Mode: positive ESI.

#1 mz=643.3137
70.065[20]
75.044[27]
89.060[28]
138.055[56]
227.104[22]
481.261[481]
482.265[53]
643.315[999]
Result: Best ion formula, uncertain: C26H52NaO16+. A better scan would help confirm this. (p = 0.69). RT 155 s.
Assigned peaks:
- 75.044 = C3H7O2+
- 89.060 = C4H9O2+
- 481.261 = C20H42NaO11+
- 643.315 = C26H52NaO16+ precursor

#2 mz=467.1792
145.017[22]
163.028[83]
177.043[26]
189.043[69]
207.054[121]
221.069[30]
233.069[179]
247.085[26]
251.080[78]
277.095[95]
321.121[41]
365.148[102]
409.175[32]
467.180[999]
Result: Neutral losses: C6H10O4 to 321.121. No formula scored well. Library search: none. RT 157 s.

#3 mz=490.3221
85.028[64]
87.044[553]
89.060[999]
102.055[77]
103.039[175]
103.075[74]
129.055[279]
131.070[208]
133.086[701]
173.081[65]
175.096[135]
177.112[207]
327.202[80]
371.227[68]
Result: [M+NH4]+ of C21H44O11; best candidate, uncertain: COCCOCCOCCOCCOCCOCCOCCOCCOCCOCCO. Likely class: Organooxygen compounds. (p = 0.51). RT 161 s.
Chance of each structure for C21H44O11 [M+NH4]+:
- COCCOCCOCCOCCOCCOCCOCCOCCOCCOCCO, p=0.51
- none of these, p=0.49
Assigned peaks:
- 85.028 = C4H5O2+
- 87.044 = C4H7O2+
- 89.060 = C4H9O2+
- 103.039 = C4H7O3+
- 103.075 = C5H11O2+
- 129.055 = C6H9O3+
- 131.070 = C6H11O3+
- 173.081 = C8H13O4+
- 175.096 = C8H15O4+
- 177.112 = C8H17O4+
- 327.202 = C14H31O8+
- 371.227 = C16H35O9+

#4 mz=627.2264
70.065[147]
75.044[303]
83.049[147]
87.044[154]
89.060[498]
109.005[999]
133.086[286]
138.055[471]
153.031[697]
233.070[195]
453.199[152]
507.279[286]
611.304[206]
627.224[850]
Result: Small ions: 89.060 C4H9O2+, 87.044 C4H7O2+, 83.049 C5H7O+, 75.044 C3H7O2+, 70.065 C4H8N+. No formula scored well. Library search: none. RT 162 s.

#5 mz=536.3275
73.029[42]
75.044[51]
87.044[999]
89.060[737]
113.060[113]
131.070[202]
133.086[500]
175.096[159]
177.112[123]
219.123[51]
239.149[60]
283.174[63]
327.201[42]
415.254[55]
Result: Likely formula C22H46O13 ([M+NH4]+, ion C22H50NO13+). A better scan would help confirm this. (p = 0.77). RT 162 s.
Assigned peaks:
- 73.029 = C3H5O2+
- 75.044 = C3H7O2+
- 87.044 = C4H7O2+
- 89.060 = C4H9O2+
- 113.060 = C6H9O2+
- 131.070 = C6H11O3+
- 175.096 = C8H15O4+
- 177.112 = C8H17O4+
- 219.123 = C10H19O5+
- 239.149 = C10H23O6+
- 283.174 = C12H27O7+
- 327.201 = C14H31O8+
- 415.254 = C18H39O10+

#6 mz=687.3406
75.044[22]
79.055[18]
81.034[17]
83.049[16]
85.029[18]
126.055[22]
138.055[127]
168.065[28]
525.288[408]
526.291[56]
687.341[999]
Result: Likely formula C28H56O17 ([M+Na]+, ion C28H56NaO17+). A better scan would help confirm this. (p = 0.73). RT 163 s.
Chance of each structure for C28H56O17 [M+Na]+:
- OCCOCCOCCOCCOCCOCCOCCOCCOCCOCCOCCOC1OC(CO)C(O)C(O)C1O (in silico), p=0.13
- none of these, p=0.87
Assigned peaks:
- 75.044 = C3H7O2+
- 79.055 = C6H7+
- 81.034 = C5H5O+
- 83.049 = C5H7O+
- 85.029 = C4H5O2+
- 525.288 = C22H46NaO12+
- 687.341 = C28H56NaO17+ precursor

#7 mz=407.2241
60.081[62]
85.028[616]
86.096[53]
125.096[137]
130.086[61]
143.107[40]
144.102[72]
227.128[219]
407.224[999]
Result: Small ions: 144.102 C7H14NO2+, 143.107 C8H15O2+, 130.086 C6H12NO2+, 125.096 C8H13O+, 86.096 C5H12N+, 85.028 C4H5O2+, 60.081 C3H10N+. No formula scored well. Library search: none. RT 163 s.

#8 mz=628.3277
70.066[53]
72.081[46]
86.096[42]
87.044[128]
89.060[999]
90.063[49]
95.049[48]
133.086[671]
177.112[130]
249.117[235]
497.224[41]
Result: Small ions: 89.060 C4H9O2+, 87.044 C4H7O2+, 70.066 C4H8N+. No formula scored well. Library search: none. RT 165 s.

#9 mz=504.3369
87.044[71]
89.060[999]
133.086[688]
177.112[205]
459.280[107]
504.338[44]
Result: [M+NH4]+ of C22H46O11; best candidate, uncertain: CCOCCOCCOCCOCCOCCOCCOCCOCCOCCOCCO. Likely class: Organooxygen compounds. (p = 0.64). RT 165 s.
Chance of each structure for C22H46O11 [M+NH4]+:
- CCOCCOCCOCCOCCOCCOCCOCCOCCOCCOCCO, p=0.64
- OCCOCCOCCOCCOCCCCOCCOCCOCCOCCOCCO, p=0.03
- none of these, p=0.33
Assigned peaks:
- 87.044 = C4H7O2+
- 89.060 = C4H9O2+
- 177.112 = C8H17O4+
- 459.280 = C20H43O11+ (C2H7N lost)
- 504.338 = C22H50NO11+ precursor

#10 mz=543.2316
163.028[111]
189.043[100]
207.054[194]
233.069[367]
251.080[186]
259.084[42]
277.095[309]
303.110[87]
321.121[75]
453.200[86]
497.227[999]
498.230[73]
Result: Best ion formula, uncertain: C26H36N2NaO9+. Another ion of the same compound would help confirm this. (p = 0.66). RT 166 s.
Assigned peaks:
- 233.069 = C13H10N2NaO+
- 251.080 = C13H12N2NaO2+
- 259.084 = C15H12N2NaO+
- 277.095 = C15H14N2NaO2+
- 303.110 = C17H16N2NaO2+
- 321.121 = C17H18N2NaO3+
- 497.227 = C25H34N2NaO7+ (CH2O2 lost)

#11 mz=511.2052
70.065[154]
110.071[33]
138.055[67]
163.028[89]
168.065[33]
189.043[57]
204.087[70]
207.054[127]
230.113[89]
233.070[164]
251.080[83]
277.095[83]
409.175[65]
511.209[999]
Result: Small ions: 138.055 C7H8NO2+, 110.071 C5H8N3+, 70.065 C4H8N+. No formula scored well. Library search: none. RT 166 s.

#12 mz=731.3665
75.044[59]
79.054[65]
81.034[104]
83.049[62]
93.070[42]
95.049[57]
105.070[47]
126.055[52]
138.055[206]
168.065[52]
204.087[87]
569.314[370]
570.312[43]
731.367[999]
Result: Likely formula C30H60O18 ([M+Na]+, ion C30H60NaO18+). A better scan would help confirm this. (p = 0.71). RT 169 s.
Chance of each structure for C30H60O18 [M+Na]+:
- OCCOCCOCCOCCOCCOCCOCCOCCOCCOCCOCCOCCOC1OC(CO)C(O)C(O)C1O (in silico), p=0.10
- none of these, p=0.90
Assigned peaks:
- 75.044 = C3H7O2+
- 79.054 = C6H7+
- 81.034 = C5H5O+
- 83.049 = C5H7O+
- 93.070 = C7H9+
- 95.049 = C6H7O+
- 105.070 = C8H9+
- 569.314 = C24H50NaO13+
- 731.367 = C30H60NaO18+ precursor

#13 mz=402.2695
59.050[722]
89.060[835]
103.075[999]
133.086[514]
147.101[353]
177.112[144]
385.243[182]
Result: [M+NH4]+ of C17H36O9, probably COCCOCCOCCOCCOCCOCCOCCOCCO. Likely class: Organooxygen compounds. (p = 0.76). RT 169 s.
Chance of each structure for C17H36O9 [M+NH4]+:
- COCCOCCOCCOCCOCCOCCOCCOCCO, p=0.76
- none of these, p=0.24
Assigned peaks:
- 59.050 = C3H7O+
- 89.060 = C4H9O2+
- 103.075 = C5H11O2+ (*CCOCCOC)
- 147.101 = C7H15O3+ (*CCOCCOCCOC)
- 177.112 = C8H17O4+
- 385.243 = C17H37O9+ (NH3 lost)

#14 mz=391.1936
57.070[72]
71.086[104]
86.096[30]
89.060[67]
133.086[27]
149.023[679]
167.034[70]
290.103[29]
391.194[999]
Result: Likely formula C16H32O9 ([M+Na]+, ion C16H32NaO9+). Another ion of the same compound would help confirm this. (p = 0.71). RT 170 s.
Assigned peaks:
- 57.070 = C4H9+
- 71.086 = C5H11+
- 89.060 = C4H9O2+
- 149.023 = C8H5O3+
- 167.034 = C8H7O4+
- 391.194 = C16H32NaO9+ precursor

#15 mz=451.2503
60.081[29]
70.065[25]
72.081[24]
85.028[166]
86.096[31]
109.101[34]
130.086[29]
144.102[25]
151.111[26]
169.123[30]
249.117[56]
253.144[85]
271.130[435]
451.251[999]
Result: Ion formula C19H40NaO10+; adduct and structure open. Another ion of the same compound would help confirm this. RT 171 s.

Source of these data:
Organism: Homo sapiens
Acquired on: Q Exactive
Study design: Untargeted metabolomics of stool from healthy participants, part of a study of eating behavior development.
Extract: ethanol-water (9:1)
Material: stool
Method: C18 RP-UHPLC, Q Exactive, positive mode
Clinical group: healthy
Data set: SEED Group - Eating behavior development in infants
